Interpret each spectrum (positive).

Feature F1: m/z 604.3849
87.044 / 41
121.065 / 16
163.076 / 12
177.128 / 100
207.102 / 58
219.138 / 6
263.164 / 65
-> Tentatively Cc1cc(CCC(=O)OCCOCCOCCOC(=O)CCc2cc(C)c(O)c(C(C)(C)C)c2)cc(C(C)(C)C)c1O (C34H50O8, [M+NH4]+). Retention 10.7 min.
Peak formulas, by exact mass: 87.044 C4H7O2+ | 121.065 C8H9O+ | 163.076 C10H11O2+ | 177.128 C12H17O+ | 207.102 C12H15O3+ | 219.138 C14H19O2+ | 263.164 C16H23O3+
Chance of each structure for C34H50O8 [M+NH4]+: Cc1cc(CCC(=O)OCCOCCOCCOC(=O)CCc2cc(C)c(O)c(C(C)(C)C)c2)cc(C(C)(C)C)c1O: 0.58 | none of these: 0.42

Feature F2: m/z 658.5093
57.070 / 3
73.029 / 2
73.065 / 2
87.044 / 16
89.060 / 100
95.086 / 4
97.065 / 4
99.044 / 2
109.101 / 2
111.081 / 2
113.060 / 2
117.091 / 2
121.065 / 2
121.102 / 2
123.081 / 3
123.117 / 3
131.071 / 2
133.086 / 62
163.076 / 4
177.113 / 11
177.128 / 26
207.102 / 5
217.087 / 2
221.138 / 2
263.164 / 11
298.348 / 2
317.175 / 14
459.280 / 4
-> Tentatively C13-Alcohol-10-ethoxylate, CCCCCCCCCCCCCOCCOCCOCCOCCOCCOCCOCCOCCOCCOCCO or a related isomer (C33H68O11, [M+NH4]+). A better scan would help confirm this. Retention 10.7 min.
Peak formulas, by exact mass: 87.044 C4H7O2+ | 89.060 C4H9O2+ | 133.086 C6H13O3+ | 177.113 C8H17O4+ | 177.128 C12H17O+ | 207.102 C12H15O3+ | 263.164 C16H23O3+ | 317.175 C19H25O4+ | 459.280 C20H43O11+
Chance of each structure for C33H68O11 [M+NH4]+: C13-Alcohol-10-ethoxylate, CCCCCCCCCCCCCOCCOCCOCCOCCOCCOCCOCCOCCOCCOCCO: 0.31 | CC(C)CCCCCCCCCCOCCOCCOCCOCCOCCOCCOCCOCCOCCOCCO: 0.03 | none of these: 0.66

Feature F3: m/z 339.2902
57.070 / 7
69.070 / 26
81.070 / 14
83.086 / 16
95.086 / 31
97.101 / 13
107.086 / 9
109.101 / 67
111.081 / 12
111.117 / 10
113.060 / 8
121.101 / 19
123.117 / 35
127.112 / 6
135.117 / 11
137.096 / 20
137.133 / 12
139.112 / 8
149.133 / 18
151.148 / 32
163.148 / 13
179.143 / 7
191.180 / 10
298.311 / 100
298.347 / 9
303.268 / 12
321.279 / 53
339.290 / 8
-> Ion formula C21H39O3+; adduct and structure open. Retention 10.7 min.
Peak formulas, by exact mass: 57.070 C4H9+ | 69.070 C5H9+ | 81.070 C6H9+ | 83.086 C6H11+ | 95.086 C7H11+ | 97.101 C7H13+ | 107.086 C8H11+ | 109.101 C8H13+ | 111.081 C7H11O+ | 111.117 C8H15+ | 113.060 C6H9O2+ | 121.101 C9H13+ | 123.117 C9H15+ | 127.112 C8H15O+ | 135.117 C10H15+ | 137.096 C9H13O+ | 137.133 C10H17+ | 139.112 C9H15O+ | 149.133 C11H17+ | 151.148 C11H19+ | 163.148 C12H19+ | 179.143 C12H19O+ | 191.180 C14H23+ | 303.268 C21H35O+ (loss of 2 H2O) | 321.279 C21H37O2+ (loss of H2O) | 339.290 C21H39O3+ (precursor)

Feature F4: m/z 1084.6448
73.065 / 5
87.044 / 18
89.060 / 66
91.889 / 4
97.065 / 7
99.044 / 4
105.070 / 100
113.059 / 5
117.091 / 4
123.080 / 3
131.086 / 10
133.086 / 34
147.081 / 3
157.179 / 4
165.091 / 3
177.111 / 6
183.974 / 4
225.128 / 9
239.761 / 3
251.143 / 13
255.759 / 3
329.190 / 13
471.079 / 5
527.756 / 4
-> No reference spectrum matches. Formula: undetermined. Fragments with one fitting formula: 131.086 C10H11+, 105.070 C8H9+, 89.060 C4H9O2+, 87.044 C4H7O2+. Retention 10.7 min.

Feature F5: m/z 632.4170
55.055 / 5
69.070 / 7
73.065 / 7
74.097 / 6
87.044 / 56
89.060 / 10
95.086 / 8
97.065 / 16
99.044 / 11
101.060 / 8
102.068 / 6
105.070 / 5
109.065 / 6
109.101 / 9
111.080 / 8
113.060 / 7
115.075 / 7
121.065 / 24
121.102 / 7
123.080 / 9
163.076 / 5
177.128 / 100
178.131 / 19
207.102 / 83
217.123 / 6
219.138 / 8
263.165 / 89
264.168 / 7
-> Best ion formula, uncertain: C36H58NO8+. A better scan would help confirm this. Retention 10.8 min.
Peak formulas, by exact mass: 55.055 C4H7+ | 69.070 C5H9+ | 73.065 C4H9O+ | 87.044 C4H7O2+ | 95.086 C7H11+ | 97.065 C6H9O+ | 99.044 C5H7O2+ | 101.060 C5H9O2+ | 105.070 C8H9+ | 109.065 C7H9O+ | 109.101 C8H13+ | 111.080 C7H11O+ | 113.060 C6H9O2+ | 115.075 C6H11O2+ | 121.065 C8H9O+ | 121.102 C9H13+ | 123.080 C8H11O+ | 163.076 C10H11O2+ | 177.128 C12H17O+ | 207.102 C12H15O3+ | 217.123 C14H17O2+ | 219.138 C14H19O2+ | 263.165 C16H23O3+
Chance of each structure for C36H54O8 [M+NH4]+: Cc1cc(CCC(=O)OCCOCCCCOCCOC(=O)CCc2cc(C)c(O)c(C(C)(C)C)c2)cc(C(C)(C)C)c1O (in silico): 0.10 | none of these: 0.90

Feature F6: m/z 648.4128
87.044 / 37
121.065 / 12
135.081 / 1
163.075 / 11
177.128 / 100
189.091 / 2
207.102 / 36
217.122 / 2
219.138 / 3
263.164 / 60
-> Tentatively Cc1cc(CCC(=O)OCCOCCOCCOCCOC(=O)CCc2cc(C)c(O)c(C(C)(C)C)c2)cc(C(C)(C)C)c1O (C36H54O9, [M+NH4]+). Retention 10.8 min.
Peak formulas, by exact mass: 87.044 C4H7O2+ | 121.065 C8H9O+ | 163.075 C10H11O2+ | 177.128 C12H17O+ | 207.102 C12H15O3+ | 263.164 C16H23O3+
Chance of each structure for C36H54O9 [M+NH4]+: Cc1cc(CCC(=O)OCCOCCOCCOCCOC(=O)CCc2cc(C)c(O)c(C(C)(C)C)c2)cc(C(C)(C)C)c1O: 0.64 | none of these: 0.36

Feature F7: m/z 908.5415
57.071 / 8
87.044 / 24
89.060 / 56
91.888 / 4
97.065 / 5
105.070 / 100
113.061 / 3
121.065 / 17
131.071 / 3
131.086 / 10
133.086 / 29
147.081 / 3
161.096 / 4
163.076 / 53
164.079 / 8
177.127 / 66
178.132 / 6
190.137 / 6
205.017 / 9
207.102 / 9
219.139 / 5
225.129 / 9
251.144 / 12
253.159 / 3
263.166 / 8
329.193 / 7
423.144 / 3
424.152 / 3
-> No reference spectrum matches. Formula: undetermined. Fragments with one fitting formula: 131.086 C10H11+, 105.070 C8H9+, 89.060 C4H9O2+, 87.044 C4H7O2+, 57.071 C4H9+. Retention 10.8 min.

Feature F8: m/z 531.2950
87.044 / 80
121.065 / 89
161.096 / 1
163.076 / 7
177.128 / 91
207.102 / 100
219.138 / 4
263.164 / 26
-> [M+H]+ of C30H42O8, probably Cc1cc(CCC(=O)OCCOCCOCCOC(=O)CCc2cc(C)c(O)c(C(C)(C)C)c2)ccc1O. Retention 10.8 min.
Peak formulas, by exact mass: 87.044 C4H7O2+ | 121.065 C8H9O+ from *Cc1ccc(O)c(C)c1 | 163.076 C10H11O2+ from *C(=O)CCc1ccc(O)c(C)c1 | 177.128 C12H17O+ from *Cc1cc(C)c(O)c(C(C)(C)C)c1 | 207.102 C12H15O3+ from *CCOC(=O)CCc1ccc(O)c(C)c1 | 263.164 C16H23O3+ from *CCOC(=O)CCc1cc(C)c(O)c(C(C)(C)C)c1
Chance of each structure for C30H42O8 [M+H]+: Cc1cc(CCC(=O)OCCOCCOCCOC(=O)CCc2cc(C)c(O)c(C(C)(C)C)c2)ccc1O: 0.72 | none of these: 0.28

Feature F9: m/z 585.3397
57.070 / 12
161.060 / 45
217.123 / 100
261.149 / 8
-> Best ion formula, uncertain: C34H49O8+. Retention 10.8 min.
Peak formulas, by exact mass: 57.070 C4H9+ | 161.060 C10H9O2+ | 217.123 C14H17O2+ | 261.149 C16H21O3+

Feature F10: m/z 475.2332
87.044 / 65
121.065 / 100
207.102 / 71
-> Best ion formula, uncertain: C26H35O8+. Retention 10.8 min.
Peak formulas, by exact mass: 87.044 C4H7O2+ | 121.065 C8H9O+ | 207.102 C12H15O3+
Chance of each structure for C26H34O8 [M+H]+: Cc1cc(CCC(=O)OCCOCCOCCOC(=O)CCc2ccc(O)c(C)c2)ccc1O: 0.23 | COc1ccc(CCC(=O)OCCOCCOCCOC(=O)CCc2ccc(OC)cc2)cc1 (in silico): 0.05 | none of these: 0.72

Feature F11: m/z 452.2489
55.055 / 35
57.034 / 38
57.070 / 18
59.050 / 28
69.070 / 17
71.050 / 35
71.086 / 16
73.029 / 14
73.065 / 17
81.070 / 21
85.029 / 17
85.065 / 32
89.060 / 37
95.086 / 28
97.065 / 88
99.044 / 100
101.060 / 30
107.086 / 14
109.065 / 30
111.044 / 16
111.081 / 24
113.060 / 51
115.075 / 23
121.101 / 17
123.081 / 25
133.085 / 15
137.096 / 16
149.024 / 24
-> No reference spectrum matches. Tentative formulas, best first: C20H38NO10+ (100% of fragment height). Fragments with one fitting formula: 107.086 C8H11+, 95.086 C7H11+, 89.060 C4H9O2+, 85.029 C4H5O2+, 81.070 C6H9+, 73.029 C3H5O2+, 71.086 C5H11+, 69.070 C5H9+, 59.050 C3H7O+, 57.070 C4H9+, 57.034 C3H5O+, 55.055 C4H7+. Retention 10.9 min.

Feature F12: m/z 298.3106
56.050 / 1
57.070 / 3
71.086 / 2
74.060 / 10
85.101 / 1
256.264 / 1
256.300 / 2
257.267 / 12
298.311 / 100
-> C19H40NO+; most likely C19H39NO as [M+H]+. No structure assigned. Retention 10.9 min.
Peak formulas, by exact mass: 56.050 C3H6N+ | 57.070 C4H9+ | 71.086 C5H11+ | 74.060 C3H8NO+ | 85.101 C6H13+ | 256.264 C16H34NO+ (loss of C3H6) | 256.300 C17H38N+ (loss of C2H2O) | 298.311 C19H40NO+ (precursor)

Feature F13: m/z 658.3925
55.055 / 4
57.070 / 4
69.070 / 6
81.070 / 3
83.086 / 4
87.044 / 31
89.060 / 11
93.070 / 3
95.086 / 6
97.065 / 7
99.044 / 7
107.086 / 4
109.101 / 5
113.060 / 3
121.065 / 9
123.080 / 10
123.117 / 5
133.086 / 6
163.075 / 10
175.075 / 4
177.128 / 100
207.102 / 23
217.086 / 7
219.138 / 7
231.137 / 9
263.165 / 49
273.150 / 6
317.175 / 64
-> Best ion formula, uncertain: C37H56NO9+. Retention 11.0 min.
Peak formulas, by exact mass: 69.070 C5H9+ | 87.044 C4H7O2+ | 95.086 C7H11+ | 97.065 C6H9O+ | 99.044 C5H7O2+ | 107.086 C8H11+ | 109.101 C8H13+ | 121.065 C8H9O+ | 123.080 C8H11O+ | 123.117 C9H15+ | 163.075 C10H11O2+ | 175.075 C11H11O2+ | 177.128 C12H17O+ | 207.102 C12H15O3+ | 217.086 C13H13O3+ | 219.138 C14H19O2+ | 231.137 C15H19O2+ | 263.165 C16H23O3+ | 273.150 C17H21O3+ | 317.175 C19H25O4+

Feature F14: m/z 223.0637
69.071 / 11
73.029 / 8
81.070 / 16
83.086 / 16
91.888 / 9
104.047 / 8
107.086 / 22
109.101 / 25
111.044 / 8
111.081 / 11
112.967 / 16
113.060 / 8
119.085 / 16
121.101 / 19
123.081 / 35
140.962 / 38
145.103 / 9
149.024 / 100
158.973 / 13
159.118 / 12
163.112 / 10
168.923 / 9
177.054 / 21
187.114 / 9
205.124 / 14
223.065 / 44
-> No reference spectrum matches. Formula: undetermined. Fragments with one fitting formula: 107.086 C8H11+, 83.086 C6H11+, 81.070 C6H9+, 73.029 C3H5O2+, 69.071 C5H9+. Retention 11.0 min.

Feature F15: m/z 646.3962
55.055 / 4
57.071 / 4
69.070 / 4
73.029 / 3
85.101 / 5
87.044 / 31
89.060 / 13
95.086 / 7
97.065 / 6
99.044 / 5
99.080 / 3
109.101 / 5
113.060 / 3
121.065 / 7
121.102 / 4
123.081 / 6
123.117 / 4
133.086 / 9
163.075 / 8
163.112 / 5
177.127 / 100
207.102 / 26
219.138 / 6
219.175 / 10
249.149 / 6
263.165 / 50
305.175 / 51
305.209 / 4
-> C36H56NO9+; most likely C36H52O9 as [M+NH4]+. No structure assigned. Retention 11.0 min.
Peak formulas, by exact mass: 57.071 C4H9+ | 85.101 C6H13+ | 87.044 C4H7O2+ | 95.086 C7H11+ | 97.065 C6H9O+ | 99.044 C5H7O2+ | 109.101 C8H13+ | 121.065 C8H9O+ | 121.102 C9H13+ | 123.081 C8H11O+ | 163.075 C10H11O2+ | 163.112 C11H15O+ | 177.127 C12H17O+ | 207.102 C12H15O3+ | 219.138 C14H19O2+ | 219.175 C15H23O+ | 249.149 C15H21O3+ | 263.165 C16H23O3+ | 305.175 C18H25O4+
Chance of each structure for C36H52O9 [M+NH4]+: CC(=O)Oc1c(C)cc(CCC(=O)OCCOCCOCCOC(=O)CCc2cc(C)c(O)c(C(C)(C)C)c2)cc1C(C)(C)C (in silico): 0.20 | none of these: 0.80

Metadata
Mass spectrometer: Q Exactive
Run type: blank
Data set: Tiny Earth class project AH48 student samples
Tags: Tiny Earth, AH 48, student experiment
Repository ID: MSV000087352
